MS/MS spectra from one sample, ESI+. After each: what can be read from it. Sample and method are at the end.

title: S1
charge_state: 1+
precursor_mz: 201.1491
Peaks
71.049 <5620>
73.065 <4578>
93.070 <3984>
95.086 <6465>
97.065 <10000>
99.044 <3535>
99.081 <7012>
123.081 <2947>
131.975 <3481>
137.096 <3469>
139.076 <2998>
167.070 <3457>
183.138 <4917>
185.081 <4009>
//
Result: Neutral losses: H2O to 183.138. Fragments with one fitting formula: 99.081 C6H11O+, 99.044 C5H7O2+, 97.065 C6H9O+, 95.086 C7H11+, 73.065 C4H9O+, 71.049 C4H7O+. Elutes at 138 s.

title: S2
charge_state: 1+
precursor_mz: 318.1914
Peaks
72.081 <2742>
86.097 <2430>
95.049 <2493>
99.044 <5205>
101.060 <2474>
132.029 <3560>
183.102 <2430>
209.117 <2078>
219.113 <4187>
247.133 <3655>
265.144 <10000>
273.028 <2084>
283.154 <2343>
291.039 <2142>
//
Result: Best ion formula, uncertain: C15H28NO6+. Estimated probability 0.77. Elutes at 139 s.
Peaks:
95.049 = C6H7O+
99.044 = C5H7O2+
101.060 = C5H9O2+
183.102 = C10H15O3+
209.117 = C12H17O3+
247.133 = C15H19O3+
265.144 = C15H21O4+
283.154 = C15H23O5+

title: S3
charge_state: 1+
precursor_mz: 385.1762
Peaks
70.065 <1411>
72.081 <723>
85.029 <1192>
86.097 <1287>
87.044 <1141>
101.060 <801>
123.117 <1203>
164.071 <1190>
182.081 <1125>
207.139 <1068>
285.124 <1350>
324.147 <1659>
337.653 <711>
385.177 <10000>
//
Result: Best ion formula, uncertain: C21H25N2O5+. Estimated probability 0.83. Elutes at 140 s.
Peaks:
70.065 = C4H8N+
72.081 = C4H10N+
85.029 = C4H5O2+
86.097 = C5H12N+
87.044 = C4H7O2+
101.060 = C5H9O2+
123.117 = C9H15+
164.071 = C9H10NO2+
182.081 = C9H12NO3+
207.139 = C13H19O2+
285.124 = C16H17N2O3+
324.147 = C19H20N2O3+•
385.177 = precursor

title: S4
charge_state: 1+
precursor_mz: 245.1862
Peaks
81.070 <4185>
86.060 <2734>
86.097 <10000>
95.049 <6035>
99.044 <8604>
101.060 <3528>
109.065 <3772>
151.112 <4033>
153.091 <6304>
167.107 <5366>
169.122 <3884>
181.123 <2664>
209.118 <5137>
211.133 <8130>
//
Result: Tentatively Leucylleucine, CC(C)CC(N)C(=O)NC(CC(C)C)C(=O)O or a related isomer (C12H24N2O3, [M+H]+). Class: Carboxylic acids and derivatives. Estimated probability 0.58. Elutes at 141 s.
Possible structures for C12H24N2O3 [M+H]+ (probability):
H-Leu-Ile-OH, CCC(C)C(NC(=O)C(N)CC(C)C)C(=O)O (6%)
Leucylleucine, CC(C)CC(N)C(=O)NC(CC(C)C)C(=O)O (5%)
none of these (89%)
Peaks:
81.070 = C6H9+
86.060 = C4H8NO+
86.097 = C5H12N+
95.049 = C6H7O+
99.044 = C5H7O2+
101.060 = C5H9O2+
109.065 = C7H9O+
151.112 = C10H15O+
153.091 = C9H13O2+
167.107 = C10H15O2+
169.122 = C10H17O2+
181.123 = C11H17O2+

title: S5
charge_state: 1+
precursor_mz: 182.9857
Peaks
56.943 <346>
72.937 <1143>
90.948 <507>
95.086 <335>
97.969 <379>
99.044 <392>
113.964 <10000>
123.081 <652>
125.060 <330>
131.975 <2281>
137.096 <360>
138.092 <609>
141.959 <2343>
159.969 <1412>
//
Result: Reads as inorganic or metal-containing ion. Estimated probability 0.80. Elutes at 142 s.

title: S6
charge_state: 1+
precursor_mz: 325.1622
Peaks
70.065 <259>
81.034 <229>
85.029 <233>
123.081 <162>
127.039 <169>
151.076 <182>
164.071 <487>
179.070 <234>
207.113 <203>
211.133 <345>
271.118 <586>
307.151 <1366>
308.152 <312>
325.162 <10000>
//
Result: Neutral losses: H2O to 307.151. Fragments with one fitting formula: 127.039 C6H7O3+, 123.081 C8H11O+, 85.029 C4H5O2+, 81.034 C5H5O+, 70.065 C4H8N+. Possible markers: 70.065 (proline immonium). Elutes at 142 s.

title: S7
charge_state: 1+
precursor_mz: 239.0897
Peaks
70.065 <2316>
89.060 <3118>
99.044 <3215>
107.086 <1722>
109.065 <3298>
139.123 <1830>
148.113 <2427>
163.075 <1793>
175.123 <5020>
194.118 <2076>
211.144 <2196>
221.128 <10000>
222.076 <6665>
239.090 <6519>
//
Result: Fragments with one fitting formula: 109.065 C7H9O+, 107.086 C8H11+, 99.044 C5H7O2+, 89.060 C4H9O2+, 70.065 C4H8N+. Possible markers: 89.060 (polyethylene glycol unit), 70.065 (proline immonium). Elutes at 142 s.

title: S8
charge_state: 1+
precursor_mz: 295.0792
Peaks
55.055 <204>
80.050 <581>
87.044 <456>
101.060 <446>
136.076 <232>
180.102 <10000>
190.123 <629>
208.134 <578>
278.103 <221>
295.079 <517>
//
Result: The ion is C12H16NaO7+. This ion alone may not settle the call. Some main peaks are unassigned, so the spectrum may be mixed. Elutes at 142 s.

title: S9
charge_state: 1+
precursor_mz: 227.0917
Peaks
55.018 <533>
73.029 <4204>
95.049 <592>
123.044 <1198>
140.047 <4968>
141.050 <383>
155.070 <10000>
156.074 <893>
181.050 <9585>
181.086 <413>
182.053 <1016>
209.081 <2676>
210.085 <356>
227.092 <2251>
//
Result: [M+H]+ of C11H14O5, probably COc1cc(C(=O)CCO)cc(OC)c1O. Class: Organooxygen compounds. Estimated probability 0.73. Elutes at 143 s.
Possible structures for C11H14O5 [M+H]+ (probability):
COc1cc(C(=O)CCO)cc(OC)c1O (73%)
none of these (27%)
Peaks:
55.018 = C3H3O+
73.029 = C3H5O2+
95.049 = C6H7O+
123.044 = C7H7O2+
140.047 = C7H8O3+•
155.070 = C8H11O3+ (piece *c1cc(OC)c(O)c(OC)c1)
181.050 = C9H9O4+
181.086 = C10H13O3+
209.081 = C11H13O4+
227.092 = precursor

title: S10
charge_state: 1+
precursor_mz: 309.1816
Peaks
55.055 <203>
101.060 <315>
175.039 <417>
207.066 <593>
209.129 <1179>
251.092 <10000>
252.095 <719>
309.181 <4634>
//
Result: The ion is C16H25N2O4+. A better scan would help confirm this. Some main peaks are unassigned, so the spectrum may be mixed. Elutes at 143 s.

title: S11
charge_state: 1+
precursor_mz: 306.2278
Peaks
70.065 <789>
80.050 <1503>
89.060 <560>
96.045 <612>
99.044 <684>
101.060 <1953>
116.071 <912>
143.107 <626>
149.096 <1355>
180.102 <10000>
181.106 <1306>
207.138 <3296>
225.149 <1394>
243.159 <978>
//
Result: Best ion formula, uncertain: C15H32NO5+. A better scan would help confirm this. Elutes at 144 s.

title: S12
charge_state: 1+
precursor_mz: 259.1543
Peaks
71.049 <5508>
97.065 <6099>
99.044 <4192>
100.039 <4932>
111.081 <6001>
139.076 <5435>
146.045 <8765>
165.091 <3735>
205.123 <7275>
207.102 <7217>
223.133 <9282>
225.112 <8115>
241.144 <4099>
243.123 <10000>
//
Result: Neutral losses: H2O to 241.144, 2 H2O to 223.133, 3 H2O to 205.123. Fragments with one fitting formula: 139.076 C8H11O2+, 111.081 C7H11O+, 99.044 C5H7O2+, 97.065 C6H9O+, 71.049 C4H7O+. Elutes at 144 s.

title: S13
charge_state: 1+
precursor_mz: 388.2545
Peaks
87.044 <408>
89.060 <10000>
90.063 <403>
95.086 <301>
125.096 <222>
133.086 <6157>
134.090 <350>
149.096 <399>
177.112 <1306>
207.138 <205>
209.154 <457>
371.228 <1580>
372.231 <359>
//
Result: [M+NH4]+ of C16H34O9, probably Octaethylene glycol, OCCOCCOCCOCCOCCOCCOCCOCCO. Estimated probability 0.89. Elutes at 144 s.
Possible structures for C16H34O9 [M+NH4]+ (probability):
Octaethylene glycol, OCCOCCOCCOCCOCCOCCOCCOCCO (89%)
none of these (11%)
Peaks:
87.044 = C4H7O2+
89.060 = C4H9O2+ (piece *CCOCCO)
133.086 = C6H13O3+ (piece *CCOCCOCCO)
177.112 = C8H17O4+ (piece *CCOCCOCCOCCO)
209.154 = C13H21O2+
371.228 = C16H35O9+

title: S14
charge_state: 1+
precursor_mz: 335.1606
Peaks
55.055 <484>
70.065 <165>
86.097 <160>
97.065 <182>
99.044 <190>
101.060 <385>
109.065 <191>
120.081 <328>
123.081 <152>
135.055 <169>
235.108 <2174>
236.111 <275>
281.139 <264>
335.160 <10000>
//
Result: Best ion formula, uncertain: C17H23N2O5+. A better scan would help confirm this. Estimated probability 0.83. Elutes at 145 s.
Peaks:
55.055 = C4H7+
70.065 = C4H8N+
86.097 = C5H12N+
97.065 = C6H9O+
99.044 = C5H7O2+
101.060 = C5H9O2+
109.065 = C7H9O+
120.081 = C8H10N+
123.081 = C8H11O+
135.055 = C7H7N2O+
235.108 = C12H15N2O3+
281.139 = C15H21O5+
335.160 = precursor

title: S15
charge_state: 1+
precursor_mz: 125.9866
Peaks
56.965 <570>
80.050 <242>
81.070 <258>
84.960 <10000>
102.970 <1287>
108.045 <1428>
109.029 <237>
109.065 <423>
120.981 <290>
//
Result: Likely calcium adduct ion: CaC3H4NO2+. Estimated probability 0.65. Elutes at 145 s.

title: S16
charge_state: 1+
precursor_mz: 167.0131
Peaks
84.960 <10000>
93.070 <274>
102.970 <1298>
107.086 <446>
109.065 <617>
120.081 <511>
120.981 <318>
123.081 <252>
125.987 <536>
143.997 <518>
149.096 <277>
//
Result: Reads as inorganic or metal-containing ion. Estimated probability 0.80. Elutes at 146 s.

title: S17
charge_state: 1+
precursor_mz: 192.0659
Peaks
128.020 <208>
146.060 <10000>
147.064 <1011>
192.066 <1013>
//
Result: [M+H]+ of C10H9NO3; best candidate, uncertain: 5-hydroxyindole-3-acetic acid, O=C(O)Cc1c[nH]c2ccc(O)cc12. Estimated probability 0.56. Elutes at 147 s.
Possible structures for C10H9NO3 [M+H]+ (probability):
5-hydroxyindole-3-acetic acid, O=C(O)Cc1c[nH]c2ccc(O)cc12 (56%)
(2-oxo-2,3-dihydro-1H-indol-3-yl)acetic acid, O=C(O)CC1C(O)=Nc2ccccc21 (7%)
none of these (37%)
Peaks:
146.060 = C9H8NO+
192.066 = precursor

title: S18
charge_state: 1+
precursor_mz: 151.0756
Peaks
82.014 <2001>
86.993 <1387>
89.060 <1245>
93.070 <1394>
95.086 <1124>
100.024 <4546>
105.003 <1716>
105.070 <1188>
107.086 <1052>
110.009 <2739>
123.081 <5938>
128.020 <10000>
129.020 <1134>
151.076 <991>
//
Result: The ion is C9H11O2+. Some main peaks are unassigned, so the spectrum may be mixed. Elutes at 149 s.

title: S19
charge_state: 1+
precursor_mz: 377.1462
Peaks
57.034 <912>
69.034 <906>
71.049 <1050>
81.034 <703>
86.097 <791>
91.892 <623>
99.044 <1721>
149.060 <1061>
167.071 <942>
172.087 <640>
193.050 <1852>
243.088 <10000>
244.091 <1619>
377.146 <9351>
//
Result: [M+H]+ of C17H20N4O6, probably Riboflavin, Cc1cc2nc3c(=O)[nH]c(=O)nc-3n(CC(O)C(O)C(O)CO)c2cc1C. Class: Pteridines and derivatives. Estimated probability 0.85. Elutes at 149 s.
Possible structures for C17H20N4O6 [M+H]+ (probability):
Riboflavin, Cc1cc2nc3c(=O)[nH]c(=O)nc-3n(CC(O)C(O)C(O)CO)c2cc1C (85%)
none of these (15%)
Peaks:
57.034 = C3H5O+
69.034 = C4H5O+
71.049 = C4H7O+
81.034 = C5H5O+
86.097 = C5H12N+
99.044 = C5H7O2+
149.060 = C9H9O2+
167.071 = C9H11O3+
172.087 = C10H10N3+
193.050 = C10H9O4+
377.146 = precursor

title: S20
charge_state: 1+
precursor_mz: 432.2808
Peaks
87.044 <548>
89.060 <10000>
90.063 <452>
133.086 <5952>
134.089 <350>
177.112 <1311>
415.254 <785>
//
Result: [M+NH4]+ of C18H38O10, probably Nonaethylene glycol, OCCOCCOCCOCCOCCOCCOCCOCCOCCO. Class: Organooxygen compounds. Estimated probability 0.88. Elutes at 150 s.
Possible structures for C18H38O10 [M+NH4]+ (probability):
Nonaethylene glycol, OCCOCCOCCOCCOCCOCCOCCOCCOCCO (88%)
none of these (12%)
Peaks:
87.044 = C4H7O2+
89.060 = C4H9O2+ (piece *CCOCCO)
133.086 = C6H13O3+ (piece *CCOCCOCCO)
177.112 = C8H17O4+ (piece *CCOCCOCCOCCO)
415.254 = C18H39O10+

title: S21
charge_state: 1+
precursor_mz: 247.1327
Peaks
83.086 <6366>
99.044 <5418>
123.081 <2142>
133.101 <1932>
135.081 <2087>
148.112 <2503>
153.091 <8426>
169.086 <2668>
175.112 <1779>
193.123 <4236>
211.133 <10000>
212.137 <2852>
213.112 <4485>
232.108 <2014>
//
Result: The ion is C15H19O3+. Estimated probability 0.99. Elutes at 151 s.
Peaks:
83.086 = C6H11+
99.044 = C5H7O2+
123.081 = C8H11O+
133.101 = C10H13+
135.081 = C9H11O+
153.091 = C9H13O2+
169.086 = C9H13O3+
175.112 = C12H15O+
193.123 = C12H17O2+

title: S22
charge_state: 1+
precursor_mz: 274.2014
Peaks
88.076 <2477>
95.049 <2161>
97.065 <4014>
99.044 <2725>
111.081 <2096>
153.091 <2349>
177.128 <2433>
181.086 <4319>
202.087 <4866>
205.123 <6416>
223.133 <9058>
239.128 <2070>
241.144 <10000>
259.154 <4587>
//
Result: Best ion formula, uncertain: C14H28NO4+. A better scan would help confirm this. Elutes at 152 s.

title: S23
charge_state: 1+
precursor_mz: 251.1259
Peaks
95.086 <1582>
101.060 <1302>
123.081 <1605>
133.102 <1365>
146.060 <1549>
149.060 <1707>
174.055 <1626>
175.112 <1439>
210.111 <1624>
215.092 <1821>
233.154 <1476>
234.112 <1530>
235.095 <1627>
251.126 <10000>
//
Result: C12H20NaO4+; most likely C12H20O4 as [M+Na]+. No structure assigned. A better scan would help confirm this. Estimated probability 0.73. Elutes at 152 s.
Peaks:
95.086 = C7H11+
101.060 = C5H9O2+
123.081 = C8H11O+
133.102 = C10H13+
149.060 = C9H9O2+
175.112 = C12H15O+
235.095 = C11H16NaO4+
251.126 = precursor

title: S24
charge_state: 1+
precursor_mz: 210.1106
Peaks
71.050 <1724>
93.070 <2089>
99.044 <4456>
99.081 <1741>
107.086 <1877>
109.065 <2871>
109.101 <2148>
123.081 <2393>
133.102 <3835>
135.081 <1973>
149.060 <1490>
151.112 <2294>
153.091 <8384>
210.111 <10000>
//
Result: Fragments with one fitting formula: 109.101 C8H13+, 99.081 C6H11O+, 99.044 C5H7O2+, 71.050 C4H7O+. Elutes at 153 s.

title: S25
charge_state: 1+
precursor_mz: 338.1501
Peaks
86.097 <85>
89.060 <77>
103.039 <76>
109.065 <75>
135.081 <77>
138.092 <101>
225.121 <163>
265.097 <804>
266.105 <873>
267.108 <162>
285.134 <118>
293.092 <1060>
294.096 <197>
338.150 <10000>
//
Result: [M+H]+ of C19H19N3O3, probably Zolpidem carboxylic acid, Cc1ccc2nc(-c3ccc(C(=O)O)cc3)c(CC(=O)N(C)C)n2c1. Class: Azoles. Estimated probability 0.83. Elutes at 153 s.
Possible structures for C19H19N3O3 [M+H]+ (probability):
Zolpidem carboxylic acid, Cc1ccc2nc(-c3ccc(C(=O)O)cc3)c(CC(=O)N(C)C)n2c1 (83%)
Cc1ccc(-c2nc3ccc(C(=O)O)cn3c2CC(=O)N(C)C)cc1 (9%)
none of these (8%)
Peaks:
86.097 = C5H12N+
103.039 = C4H7O3+
109.065 = C7H9O+
135.081 = C9H11O+
138.092 = C8H12NO+
265.097 = C16H13N2O2+ (piece *Cc1c(-c2ccc(C(=O)O)cc2)nc2ccc(C)cn12)
266.105 = C16H14N2O2+•
293.092 = C17H13N2O3+
338.150 = precursor

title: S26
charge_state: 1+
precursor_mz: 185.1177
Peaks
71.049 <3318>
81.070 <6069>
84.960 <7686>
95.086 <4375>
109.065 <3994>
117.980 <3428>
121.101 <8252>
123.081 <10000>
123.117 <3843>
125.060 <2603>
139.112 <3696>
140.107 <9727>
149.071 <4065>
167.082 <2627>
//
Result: C10H17O3+; most likely C10H16O3 as [M+H]+. No structure assigned. Estimated probability 0.79. Elutes at 153 s.
Peaks:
71.049 = C4H7O+
81.070 = C6H9+
95.086 = C7H11+
109.065 = C7H9O+
121.101 = C9H13+
123.081 = C8H11O+
123.117 = C9H15+
125.060 = C7H9O2+
139.112 = C9H15O+

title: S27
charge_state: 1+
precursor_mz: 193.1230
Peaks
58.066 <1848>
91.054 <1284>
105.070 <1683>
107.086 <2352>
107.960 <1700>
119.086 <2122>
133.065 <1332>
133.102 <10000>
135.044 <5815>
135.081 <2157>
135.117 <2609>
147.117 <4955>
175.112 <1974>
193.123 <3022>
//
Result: C12H17O2+; most likely C12H16O2 as [M+H]+. No structure assigned. Estimated probability 0.78. Elutes at 154 s.
Peaks:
91.054 = C7H7+
105.070 = C8H9+
107.086 = C8H11+
119.086 = C9H11+
133.065 = C9H9O+
133.102 = C10H13+
135.044 = C8H7O2+
135.081 = C9H11O+
135.117 = C10H15+
147.117 = C11H15+
175.112 = C12H15O+
193.123 = precursor

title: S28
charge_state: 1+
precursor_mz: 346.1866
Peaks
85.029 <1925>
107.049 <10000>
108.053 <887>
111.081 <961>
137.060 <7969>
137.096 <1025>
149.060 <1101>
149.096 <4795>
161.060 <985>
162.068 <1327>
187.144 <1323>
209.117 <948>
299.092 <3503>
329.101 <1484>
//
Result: [M+NH4]+ of C16H24O7; probably CC(O)CCc1ccc(OC2OC(CO)C(O)C(O)C2O)cc1 or a near isomer. Estimated probability 0.80. Elutes at 154 s.
Possible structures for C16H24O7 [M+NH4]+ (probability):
Rhododendrin, CC(CCc1ccc(O)cc1)OC1OC(CO)C(O)C(O)C1O (30%)
CC(O)CCc1ccc(OC2OC(CO)C(O)C(O)C2O)cc1 (15%)
CC(CCc1ccc(O)cc1)OC1C(O)C(O)OC(CO)C1O (4%)
none of these (51%)
Peaks:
85.029 = C4H5O2+
107.049 = C7H7O+
111.081 = C7H11O+
137.060 = C8H9O2+
137.096 = C9H13O+
149.060 = C9H9O2+
149.096 = C10H13O+
161.060 = C10H9O2+
162.068 = C10H10O2+•
209.117 = C12H17O3+

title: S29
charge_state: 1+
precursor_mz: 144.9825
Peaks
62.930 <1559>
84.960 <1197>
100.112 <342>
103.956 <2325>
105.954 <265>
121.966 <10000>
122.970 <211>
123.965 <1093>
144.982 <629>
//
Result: Reads as inorganic or metal-containing ion. Estimated probability 0.80. Elutes at 154 s.

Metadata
Organism: Homo sapiens
MS platform: Q Exactive
Study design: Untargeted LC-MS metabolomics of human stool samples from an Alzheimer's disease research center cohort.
Material: stool
Study: U19 Stanford ADRC Samples
Tags: metabolomics, stool samples
